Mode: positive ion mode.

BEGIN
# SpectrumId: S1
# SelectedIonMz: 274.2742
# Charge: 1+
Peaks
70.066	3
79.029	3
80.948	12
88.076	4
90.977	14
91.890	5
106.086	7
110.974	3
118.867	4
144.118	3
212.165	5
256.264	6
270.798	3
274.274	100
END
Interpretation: Tentative composition C16H36NO2+. Retention time: 4.6 min.

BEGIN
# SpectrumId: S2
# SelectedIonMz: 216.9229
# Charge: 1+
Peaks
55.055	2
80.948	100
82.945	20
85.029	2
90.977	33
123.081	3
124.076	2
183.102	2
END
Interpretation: Probably not a sample metabolite as such: salt cluster ion, C2O2ClF3Na3+. (p = 0.97). Retention time: 4.6 min.

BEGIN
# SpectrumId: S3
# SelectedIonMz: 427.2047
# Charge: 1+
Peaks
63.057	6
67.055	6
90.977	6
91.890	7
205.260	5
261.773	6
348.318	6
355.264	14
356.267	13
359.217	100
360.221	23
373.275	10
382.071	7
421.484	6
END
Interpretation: Fragments with one fitting formula: 67.055 C5H7+. Candidate ion formulas, none certain: C24H31N2O3S+ 0.11. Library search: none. Retention time: 4.6 min.

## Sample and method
Organism: Mus musculus
Acquired on: Q Exactive
Study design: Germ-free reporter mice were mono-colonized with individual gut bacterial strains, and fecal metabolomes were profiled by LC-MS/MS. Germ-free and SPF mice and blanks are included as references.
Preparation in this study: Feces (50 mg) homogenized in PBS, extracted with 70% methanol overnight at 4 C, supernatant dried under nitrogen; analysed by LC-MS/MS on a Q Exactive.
Material: feces
Project: Mono-Colonized GF Reporter Mice
Keywords: Germ-free, Mouse
